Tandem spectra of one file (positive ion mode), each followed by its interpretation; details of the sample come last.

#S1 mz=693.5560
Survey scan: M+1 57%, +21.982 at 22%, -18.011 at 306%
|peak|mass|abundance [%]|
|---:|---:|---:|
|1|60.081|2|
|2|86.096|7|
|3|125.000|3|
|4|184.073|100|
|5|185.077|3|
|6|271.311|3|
Formula candidates: C37H78N2O7P+ (score 0.08, explains 86%). By mass alone: 86.096 C5H12N+. RT = 643 s

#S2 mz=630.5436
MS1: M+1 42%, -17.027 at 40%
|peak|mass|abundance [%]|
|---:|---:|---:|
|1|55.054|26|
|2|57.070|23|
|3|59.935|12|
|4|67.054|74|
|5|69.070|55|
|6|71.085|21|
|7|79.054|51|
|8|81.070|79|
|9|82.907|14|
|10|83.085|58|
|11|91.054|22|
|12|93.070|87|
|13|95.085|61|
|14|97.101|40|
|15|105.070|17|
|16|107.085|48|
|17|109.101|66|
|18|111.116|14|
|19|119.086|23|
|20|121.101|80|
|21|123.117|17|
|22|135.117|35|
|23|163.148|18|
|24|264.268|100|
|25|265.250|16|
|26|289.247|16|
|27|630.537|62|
Formula candidates: C40H72NO4+ (score 0.80, explains 100%). Under C40H72NO4+: assigned ions: 264.268 C18H34N+, 163.148 C12H19+, 135.117 C10H15+, 123.117 C9H15+, 121.101 C9H13+, 119.086 C9H11+, 111.116 C8H15+, 109.101 C8H13+, 107.085 C8H11+, 105.070 C8H9+, 97.101 C7H13+, 95.085 C7H11+, 93.070 C7H9+, 91.054 C7H7+, 83.085 C6H11+, 81.070 C6H9+, 79.054 C6H7+, 71.085 C5H11+, 69.070 C5H9+, 67.054 C5H7+, 57.070 C4H9+, 55.054 C4H7+. RT = 644 s

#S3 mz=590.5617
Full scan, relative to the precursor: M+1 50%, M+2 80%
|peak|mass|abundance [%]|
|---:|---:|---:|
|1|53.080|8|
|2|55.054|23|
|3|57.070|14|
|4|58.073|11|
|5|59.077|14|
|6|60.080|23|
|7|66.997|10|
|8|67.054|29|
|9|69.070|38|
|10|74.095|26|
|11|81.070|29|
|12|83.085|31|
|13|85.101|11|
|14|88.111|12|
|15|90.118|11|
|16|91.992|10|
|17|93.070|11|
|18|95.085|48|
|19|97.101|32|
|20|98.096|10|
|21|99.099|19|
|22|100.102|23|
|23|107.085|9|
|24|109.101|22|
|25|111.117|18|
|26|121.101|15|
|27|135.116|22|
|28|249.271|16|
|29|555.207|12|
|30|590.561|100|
By mass alone: 135.116 C10H15+, 121.101 C9H13+, 111.117 C8H15+, 109.101 C8H13+, 107.085 C8H11+, 97.101 C7H13+, 95.085 C7H11+, 93.070 C7H9+, 85.101 C6H13+, 83.085 C6H11+, 81.070 C6H9+, 69.070 C5H9+, 67.054 C5H7+, 57.070 C4H9+, 55.054 C4H7+. RT = 645 s

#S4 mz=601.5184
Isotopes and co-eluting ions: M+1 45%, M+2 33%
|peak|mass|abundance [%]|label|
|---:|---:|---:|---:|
|1|55.054|17|C4H7+|
|2|57.070|100|C4H9+|
|3|67.054|56|C5H7+|
|4|69.070|29|C5H9+|
|5|71.085|65|C5H11+|
|6|79.054|46|C6H7+|
|7|81.070|62|C6H9+|
|8|83.085|45|C6H11+|
|9|85.101|44|C6H13+|
|10|91.054|13|C7H7+|
|11|93.070|54|C7H9+|
|12|95.085|83|C7H11+|
|13|97.065|21|C6H9O+|
|14|97.101|26|C7H13+|
|15|107.085|36|C8H11+|
|16|109.101|39|C8H13+|
|17|121.101|30|C9H13+|
|18|123.116|16|C9H15+|
|19|131.085|22|C10H11+|
|20|135.117|31|C10H15+|
|21|213.006|30||
|22|214.985|26||
|23|229.001|81||
|24|239.237|16|C16H31O+|
|25|247.013|14||
|26|267.135|12||
|27|303.137|11||
|28|313.273|72|C19H37O3+|
|29|341.304|13|C21H41O3+|
C39H69O4+; most likely C39H70O5 as [M+H-H2O]+. No structure assigned. Estimated probability 0.84. RT = 645 s

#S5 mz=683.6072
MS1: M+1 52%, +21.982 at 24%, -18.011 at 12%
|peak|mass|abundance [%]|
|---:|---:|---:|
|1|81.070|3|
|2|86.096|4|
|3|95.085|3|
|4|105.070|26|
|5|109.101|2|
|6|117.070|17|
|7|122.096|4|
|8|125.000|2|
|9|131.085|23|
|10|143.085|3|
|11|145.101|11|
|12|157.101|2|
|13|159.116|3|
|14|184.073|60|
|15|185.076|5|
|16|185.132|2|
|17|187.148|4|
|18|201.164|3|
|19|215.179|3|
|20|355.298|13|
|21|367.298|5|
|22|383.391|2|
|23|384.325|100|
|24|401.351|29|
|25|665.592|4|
By mass alone: 145.101 C11H13+, 131.085 C10H11+, 117.070 C9H9+, 105.070 C8H9+. RT = 647 s

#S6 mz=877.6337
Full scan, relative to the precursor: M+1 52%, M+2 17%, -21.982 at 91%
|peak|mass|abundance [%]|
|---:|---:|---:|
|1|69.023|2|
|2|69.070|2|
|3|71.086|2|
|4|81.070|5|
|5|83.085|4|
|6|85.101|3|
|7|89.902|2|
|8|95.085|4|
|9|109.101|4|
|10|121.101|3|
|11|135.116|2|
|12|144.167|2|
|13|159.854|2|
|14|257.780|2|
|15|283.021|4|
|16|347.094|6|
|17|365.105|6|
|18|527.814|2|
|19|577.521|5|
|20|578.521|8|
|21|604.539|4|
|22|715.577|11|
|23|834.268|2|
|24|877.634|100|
By mass alone: 135.116 C10H15+, 121.101 C9H13+, 109.101 C8H13+, 95.085 C7H11+, 85.101 C6H13+, 83.085 C6H11+, 81.070 C6H9+, 71.086 C5H11+, 69.070 C5H9+. RT = 647 s

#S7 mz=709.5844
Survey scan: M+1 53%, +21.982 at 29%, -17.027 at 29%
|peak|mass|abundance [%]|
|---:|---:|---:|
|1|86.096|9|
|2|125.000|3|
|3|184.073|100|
Formula candidates: C38H82N2O7P+ (score 0.89, explains 94%). The first would be C38H81N2O7P as [M+H]+. Under C38H82N2O7P+: fragment formulas: 184.073 C5H15NO4P+, 86.096 C5H12N+. RT = 648 s

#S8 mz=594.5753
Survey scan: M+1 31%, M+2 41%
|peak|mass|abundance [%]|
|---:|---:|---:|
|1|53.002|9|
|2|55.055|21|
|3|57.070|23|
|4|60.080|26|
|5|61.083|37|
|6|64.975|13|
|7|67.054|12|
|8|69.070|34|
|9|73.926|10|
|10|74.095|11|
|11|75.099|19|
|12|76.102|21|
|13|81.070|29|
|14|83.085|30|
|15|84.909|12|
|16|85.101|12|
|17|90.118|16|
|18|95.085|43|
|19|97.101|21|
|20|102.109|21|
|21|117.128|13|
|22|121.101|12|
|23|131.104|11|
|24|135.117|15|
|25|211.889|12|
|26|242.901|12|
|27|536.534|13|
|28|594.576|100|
By mass alone: 135.117 C10H15+, 121.101 C9H13+, 97.101 C7H13+, 95.085 C7H11+, 85.101 C6H13+, 83.085 C6H11+, 81.070 C6H9+, 69.070 C5H9+, 67.054 C5H7+, 60.080 C3H10N+, 57.070 C4H9+, 55.055 C4H7+. RT = 649 s

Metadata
Species: Homo sapiens
Mass spectrometer: Thermo Q Exactive Orbitrap
Method: reversed phase C18, positive mode
Strain: A549
Time: 24 hours
Material: lung cancer cells
Genotype: wild type
Sample metadata: chromatography: Reversed phase; Phenomenex Kinetex C18 (150 x 2.1mm,2.6um)
Title: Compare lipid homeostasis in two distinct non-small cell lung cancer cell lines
